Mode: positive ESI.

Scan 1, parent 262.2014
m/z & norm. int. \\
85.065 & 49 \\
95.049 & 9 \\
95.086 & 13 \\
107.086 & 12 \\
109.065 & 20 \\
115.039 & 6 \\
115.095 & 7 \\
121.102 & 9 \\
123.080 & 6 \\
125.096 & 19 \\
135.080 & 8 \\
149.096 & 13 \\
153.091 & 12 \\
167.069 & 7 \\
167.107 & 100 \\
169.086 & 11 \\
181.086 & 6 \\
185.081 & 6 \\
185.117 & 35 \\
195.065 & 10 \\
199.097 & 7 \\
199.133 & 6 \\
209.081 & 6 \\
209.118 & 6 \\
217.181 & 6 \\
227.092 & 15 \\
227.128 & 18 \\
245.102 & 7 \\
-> C13H28NO4+; most likely C13H24O4 as [M+NH4]+. No structure assigned. Retention 4.2 min.

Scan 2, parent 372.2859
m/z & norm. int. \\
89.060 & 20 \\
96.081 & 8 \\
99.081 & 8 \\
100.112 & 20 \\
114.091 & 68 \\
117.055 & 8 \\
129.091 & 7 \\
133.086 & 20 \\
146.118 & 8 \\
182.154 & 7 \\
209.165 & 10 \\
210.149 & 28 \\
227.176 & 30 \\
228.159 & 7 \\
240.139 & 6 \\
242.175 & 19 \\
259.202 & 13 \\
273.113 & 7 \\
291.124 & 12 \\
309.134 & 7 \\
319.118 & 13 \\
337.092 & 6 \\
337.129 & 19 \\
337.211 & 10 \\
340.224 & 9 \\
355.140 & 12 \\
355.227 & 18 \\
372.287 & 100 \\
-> C19H38N3O4+; most likely C19H37N3O4 as [M+H]+. No structure assigned. Retention 4.2 min.

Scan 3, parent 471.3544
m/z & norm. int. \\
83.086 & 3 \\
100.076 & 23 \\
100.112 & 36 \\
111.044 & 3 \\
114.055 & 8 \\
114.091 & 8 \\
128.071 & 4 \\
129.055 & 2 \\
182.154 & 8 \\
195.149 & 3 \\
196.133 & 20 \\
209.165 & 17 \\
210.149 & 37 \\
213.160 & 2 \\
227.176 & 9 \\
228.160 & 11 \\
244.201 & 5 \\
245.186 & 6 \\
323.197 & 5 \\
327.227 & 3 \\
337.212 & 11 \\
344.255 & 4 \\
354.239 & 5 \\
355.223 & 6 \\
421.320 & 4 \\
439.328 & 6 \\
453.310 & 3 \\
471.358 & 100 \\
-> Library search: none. Candidate ion formulas, none certain: C24H47N4O5+ 0.47. Mass differences fit CH4O to 439.328. Low-mass fragments fit 129.055 C6H9O3+, 128.071 C6H10NO2+, 114.091 C6H12NO+, 114.055 C5H8NO2+, 111.044 C6H7O2+, 100.112 C6H14N+, 100.076 C5H10NO+, 83.086 C6H11+. Retention 4.2 min.

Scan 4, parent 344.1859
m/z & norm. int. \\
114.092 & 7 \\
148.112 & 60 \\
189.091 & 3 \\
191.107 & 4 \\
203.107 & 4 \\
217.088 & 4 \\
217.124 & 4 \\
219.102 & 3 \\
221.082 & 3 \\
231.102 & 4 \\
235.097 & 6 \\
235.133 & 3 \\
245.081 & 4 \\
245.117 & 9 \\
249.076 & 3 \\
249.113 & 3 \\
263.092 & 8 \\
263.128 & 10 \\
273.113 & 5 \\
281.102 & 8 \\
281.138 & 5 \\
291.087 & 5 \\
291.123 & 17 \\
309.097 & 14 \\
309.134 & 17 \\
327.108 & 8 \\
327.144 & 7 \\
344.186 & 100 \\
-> Best ion formula, uncertain: C20H26NO4+. Retention 4.2 min.

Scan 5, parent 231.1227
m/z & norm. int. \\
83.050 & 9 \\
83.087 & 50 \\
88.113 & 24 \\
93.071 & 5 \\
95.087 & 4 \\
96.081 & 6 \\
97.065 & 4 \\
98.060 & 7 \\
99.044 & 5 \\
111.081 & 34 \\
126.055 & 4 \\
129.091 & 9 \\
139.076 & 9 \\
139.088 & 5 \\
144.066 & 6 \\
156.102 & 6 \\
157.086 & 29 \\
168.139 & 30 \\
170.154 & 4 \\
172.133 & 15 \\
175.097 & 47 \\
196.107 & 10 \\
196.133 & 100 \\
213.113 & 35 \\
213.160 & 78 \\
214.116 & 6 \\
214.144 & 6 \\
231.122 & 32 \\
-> Best ion formula, uncertain: C11H19O5+. A better scan would help confirm this. Some main peaks are unassigned, so the spectrum may be mixed. Retention 4.3 min.

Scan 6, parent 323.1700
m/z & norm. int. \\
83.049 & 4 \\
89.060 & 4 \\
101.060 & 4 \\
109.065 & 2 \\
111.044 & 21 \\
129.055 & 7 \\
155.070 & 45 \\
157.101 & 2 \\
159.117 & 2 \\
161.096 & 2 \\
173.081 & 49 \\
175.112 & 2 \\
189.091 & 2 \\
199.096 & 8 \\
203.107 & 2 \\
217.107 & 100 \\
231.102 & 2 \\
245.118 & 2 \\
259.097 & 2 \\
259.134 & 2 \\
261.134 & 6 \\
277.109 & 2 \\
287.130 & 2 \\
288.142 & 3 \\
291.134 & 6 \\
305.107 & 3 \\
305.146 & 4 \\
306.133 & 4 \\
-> Fragments: 217.107 C10H17O5+, 173.081 C8H13O4+. [M+H]+ of C14H26O8; a weak lead is bis[2-(2-hydroxyethoxy)ethyl] hexanedioate, O=C(CCCCC(=O)OCCOCCO)OCCOCCO or something close to it. Retention 4.3 min.
Candidates for C14H26O8 [M+H]+, with the chance of each: 35% bis[2-(2-hydroxyethoxy)ethyl] hexanedioate, O=C(CCCCC(=O)OCCOCCO)OCCOCCO | 65% none of these

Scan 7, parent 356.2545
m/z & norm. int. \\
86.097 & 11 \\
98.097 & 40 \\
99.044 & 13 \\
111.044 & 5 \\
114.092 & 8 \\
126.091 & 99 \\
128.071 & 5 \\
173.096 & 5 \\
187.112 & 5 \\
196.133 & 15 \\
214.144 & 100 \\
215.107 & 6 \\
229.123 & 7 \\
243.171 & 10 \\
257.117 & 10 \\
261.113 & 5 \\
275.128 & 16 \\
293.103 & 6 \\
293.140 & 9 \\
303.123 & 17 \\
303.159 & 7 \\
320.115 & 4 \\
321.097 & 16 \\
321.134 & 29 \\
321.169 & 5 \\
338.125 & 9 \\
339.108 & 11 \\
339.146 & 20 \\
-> Assigned ions: 214.144 C11H20NO3+, 196.133 C11H18NO2+, 126.091 C7H12NO+, 99.044 C5H7O2+, 98.097 C6H12N+, 86.097 C5H12N+. Best ion formula, uncertain: C18H34N3O4+. Retention 4.3 min.

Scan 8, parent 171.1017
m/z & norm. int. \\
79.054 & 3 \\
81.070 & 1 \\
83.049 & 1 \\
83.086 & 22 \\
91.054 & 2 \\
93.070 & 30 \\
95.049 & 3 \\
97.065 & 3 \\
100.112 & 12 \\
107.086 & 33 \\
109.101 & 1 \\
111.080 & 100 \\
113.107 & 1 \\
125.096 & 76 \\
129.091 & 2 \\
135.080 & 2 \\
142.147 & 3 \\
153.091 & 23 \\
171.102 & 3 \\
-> C9H15O3+; most likely C9H14O3 as [M+H]+. No structure assigned. Likely class: Lactones. Retention 4.4 min.

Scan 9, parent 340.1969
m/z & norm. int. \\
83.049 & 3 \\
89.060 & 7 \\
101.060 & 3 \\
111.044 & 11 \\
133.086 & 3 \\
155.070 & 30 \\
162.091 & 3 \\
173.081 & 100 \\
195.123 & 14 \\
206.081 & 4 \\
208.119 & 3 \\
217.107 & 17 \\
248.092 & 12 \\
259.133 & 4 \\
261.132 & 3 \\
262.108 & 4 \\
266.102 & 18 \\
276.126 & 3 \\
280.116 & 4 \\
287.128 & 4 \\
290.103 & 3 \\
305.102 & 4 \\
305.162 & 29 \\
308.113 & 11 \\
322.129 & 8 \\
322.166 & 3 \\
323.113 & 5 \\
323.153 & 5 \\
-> [M+NH4]+ of C14H26O8; a weak lead is O=C(O)CCCCC(=O)OCCOCCOCCOCCO or something close to it. Retention 4.4 min.
Candidates for C14H26O8 [M+NH4]+, with the chance of each: 27% O=C(O)CCCCC(=O)OCCOCCOCCOCCO | 6% bis[2-(2-hydroxyethoxy)ethyl] hexanedioate, O=C(CCCCC(=O)OCCOCCO)OCCOCCO | 67% none of these

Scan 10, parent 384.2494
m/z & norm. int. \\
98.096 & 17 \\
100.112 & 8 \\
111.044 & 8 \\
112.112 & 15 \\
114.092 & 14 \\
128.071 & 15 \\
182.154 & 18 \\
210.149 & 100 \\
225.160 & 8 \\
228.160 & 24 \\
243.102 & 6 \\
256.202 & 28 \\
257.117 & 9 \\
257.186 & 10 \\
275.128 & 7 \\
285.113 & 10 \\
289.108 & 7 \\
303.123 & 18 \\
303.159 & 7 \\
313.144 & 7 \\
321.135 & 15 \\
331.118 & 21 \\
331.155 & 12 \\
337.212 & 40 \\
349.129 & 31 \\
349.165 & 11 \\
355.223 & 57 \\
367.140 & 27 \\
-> Peaks explained: 355.223 C18H31N2O5+, 210.149 C12H20NO2+. Best ion formula, uncertain: C19H34N3O5+. Retention 4.4 min.

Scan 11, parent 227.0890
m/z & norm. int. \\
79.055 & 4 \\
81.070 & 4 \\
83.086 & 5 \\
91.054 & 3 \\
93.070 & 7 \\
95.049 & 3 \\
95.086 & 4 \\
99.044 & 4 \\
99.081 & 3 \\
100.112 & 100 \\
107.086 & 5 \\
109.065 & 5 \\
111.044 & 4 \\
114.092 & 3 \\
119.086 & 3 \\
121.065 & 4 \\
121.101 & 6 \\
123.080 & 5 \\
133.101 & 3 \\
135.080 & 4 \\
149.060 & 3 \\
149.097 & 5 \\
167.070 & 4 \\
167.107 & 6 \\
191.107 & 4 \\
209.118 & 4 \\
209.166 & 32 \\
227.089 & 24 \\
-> Ion formula C9H16NaO5+; adduct and structure open. This ion alone may not settle the call. Some main peaks are unassigned, so the spectrum may be mixed. Retention 4.4 min.

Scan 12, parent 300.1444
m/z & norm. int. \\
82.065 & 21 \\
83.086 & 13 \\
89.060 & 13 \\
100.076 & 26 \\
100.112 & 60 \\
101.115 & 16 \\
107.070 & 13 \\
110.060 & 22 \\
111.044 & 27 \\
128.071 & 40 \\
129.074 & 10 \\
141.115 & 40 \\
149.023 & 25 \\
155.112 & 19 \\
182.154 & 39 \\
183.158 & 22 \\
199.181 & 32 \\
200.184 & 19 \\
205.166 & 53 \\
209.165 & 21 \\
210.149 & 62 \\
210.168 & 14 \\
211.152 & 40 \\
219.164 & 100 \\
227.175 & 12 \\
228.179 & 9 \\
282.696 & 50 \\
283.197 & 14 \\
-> Ion formula C14H22NO6+; adduct and structure open. A better scan would help confirm this. Retention 4.5 min.

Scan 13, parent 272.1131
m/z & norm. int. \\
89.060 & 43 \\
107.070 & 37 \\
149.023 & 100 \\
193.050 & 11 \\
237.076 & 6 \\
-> Tentatively 2-[2-(2-hydroxyethoxy)ethoxycarbonyl]benzoic acid, O=C(O)c1ccccc1C(=O)OCCOCCO (C12H14O6, [M+NH4]+). Likely class: Benzene and substituted derivatives. Retention 4.5 min.
Candidates for C12H14O6 [M+NH4]+, with the chance of each: 65% 2-[2-(2-hydroxyethoxy)ethoxycarbonyl]benzoic acid, O=C(O)c1ccccc1C(=O)OCCOCCO | 35% none of these

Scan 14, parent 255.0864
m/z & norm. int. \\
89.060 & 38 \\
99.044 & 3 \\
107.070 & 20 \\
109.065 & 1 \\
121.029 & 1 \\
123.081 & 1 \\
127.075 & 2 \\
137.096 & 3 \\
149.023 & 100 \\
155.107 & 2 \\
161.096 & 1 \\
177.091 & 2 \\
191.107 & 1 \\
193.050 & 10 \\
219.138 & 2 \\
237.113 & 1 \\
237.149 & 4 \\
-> Tentatively 2-[2-(2-hydroxyethoxy)ethoxycarbonyl]benzoic acid, O=C(O)c1ccccc1C(=O)OCCOCCO (C12H14O6, [M+H]+). Likely class: Benzene and substituted derivatives. Retention 4.5 min.
Candidates for C12H14O6 [M+H]+, with the chance of each: 57% 2-[2-(2-hydroxyethoxy)ethoxycarbonyl]benzoic acid, O=C(O)c1ccccc1C(=O)OCCOCCO | 5% bis(2-hydroxyethyl) benzene-1,2-dicarboxylate, O=C(OCCO)c1ccccc1C(=O)OCCO | 38% none of these

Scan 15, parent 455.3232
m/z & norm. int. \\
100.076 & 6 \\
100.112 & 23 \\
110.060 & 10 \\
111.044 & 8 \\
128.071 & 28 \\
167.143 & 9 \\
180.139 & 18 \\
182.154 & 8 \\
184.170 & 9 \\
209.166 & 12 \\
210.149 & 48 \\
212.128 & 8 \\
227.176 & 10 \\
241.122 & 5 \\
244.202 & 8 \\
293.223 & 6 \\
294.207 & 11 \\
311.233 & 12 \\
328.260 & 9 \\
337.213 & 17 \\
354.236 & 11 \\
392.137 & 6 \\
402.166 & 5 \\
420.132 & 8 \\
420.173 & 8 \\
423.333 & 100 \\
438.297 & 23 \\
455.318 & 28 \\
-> Main product ions: 210.149 C12H20NO2+, 128.071 C6H10NO2+, 100.112 C6H14N+. Ion formula C23H43N4O5+; adduct and structure open. Retention 4.5 min.

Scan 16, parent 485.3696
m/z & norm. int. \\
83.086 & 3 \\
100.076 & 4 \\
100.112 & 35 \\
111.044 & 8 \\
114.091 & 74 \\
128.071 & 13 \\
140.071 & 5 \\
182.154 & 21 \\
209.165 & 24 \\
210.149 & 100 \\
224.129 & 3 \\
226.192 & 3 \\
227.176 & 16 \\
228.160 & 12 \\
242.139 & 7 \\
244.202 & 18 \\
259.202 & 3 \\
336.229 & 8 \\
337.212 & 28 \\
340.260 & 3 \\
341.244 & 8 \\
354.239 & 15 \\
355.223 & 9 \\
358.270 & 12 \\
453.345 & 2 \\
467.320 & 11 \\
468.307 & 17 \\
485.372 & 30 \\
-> C25H49N4O5+; most likely C25H48N4O5 as [M+H]+. No structure assigned. Likely class: Carboxylic acids and derivatives. A better scan would help confirm this. Retention 4.5 min.

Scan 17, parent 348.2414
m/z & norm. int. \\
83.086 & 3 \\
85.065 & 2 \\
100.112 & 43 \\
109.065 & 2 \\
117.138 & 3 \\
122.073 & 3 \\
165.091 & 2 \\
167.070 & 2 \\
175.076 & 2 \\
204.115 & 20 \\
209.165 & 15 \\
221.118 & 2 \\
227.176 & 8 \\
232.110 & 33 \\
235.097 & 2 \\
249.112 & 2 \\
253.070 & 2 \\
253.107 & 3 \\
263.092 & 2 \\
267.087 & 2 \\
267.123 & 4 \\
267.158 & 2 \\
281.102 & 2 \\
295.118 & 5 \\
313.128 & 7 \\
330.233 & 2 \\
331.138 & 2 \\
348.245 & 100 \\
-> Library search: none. No formula scored well. Low-mass fragments fit 117.138 C6H17N2+, 100.112 C6H14N+, 83.086 C6H11+. Retention 4.6 min.

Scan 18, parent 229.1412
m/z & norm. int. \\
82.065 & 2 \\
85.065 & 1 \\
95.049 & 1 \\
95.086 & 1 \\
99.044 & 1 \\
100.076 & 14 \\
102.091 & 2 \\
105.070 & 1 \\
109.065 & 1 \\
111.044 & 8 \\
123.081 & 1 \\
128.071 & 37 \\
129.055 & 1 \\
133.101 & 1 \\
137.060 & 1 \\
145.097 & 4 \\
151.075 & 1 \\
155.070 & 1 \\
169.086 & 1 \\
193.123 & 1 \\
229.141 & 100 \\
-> Ion formula C10H22NaO4+; adduct and structure open. This ion alone may not settle the call. Retention 4.6 min.

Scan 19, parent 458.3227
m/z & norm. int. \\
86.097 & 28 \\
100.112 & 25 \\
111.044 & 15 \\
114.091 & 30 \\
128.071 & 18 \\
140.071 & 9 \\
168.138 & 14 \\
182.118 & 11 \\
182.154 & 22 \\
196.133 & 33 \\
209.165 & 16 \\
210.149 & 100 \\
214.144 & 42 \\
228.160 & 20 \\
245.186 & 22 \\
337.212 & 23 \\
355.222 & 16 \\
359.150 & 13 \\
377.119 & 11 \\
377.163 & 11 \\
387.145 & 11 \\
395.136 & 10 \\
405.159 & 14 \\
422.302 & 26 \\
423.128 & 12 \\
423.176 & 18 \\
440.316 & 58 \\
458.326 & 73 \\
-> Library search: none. No formula scored well. Mass differences fit 2 H2O to 422.302. Low-mass fragments fit 168.138 C10H18NO+, 140.071 C7H10NO2+, 128.071 C6H10NO2+, 114.091 C6H12NO+, 111.044 C6H7O2+, 100.112 C6H14N+, 86.097 C5H12N+. Retention 4.6 min.

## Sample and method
Source given for the study: environmental samples
Mass spectrometer: Q Exactive
Sample: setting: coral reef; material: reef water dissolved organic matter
Project: Moorea2021 Diel PearlJam Recharge
Repository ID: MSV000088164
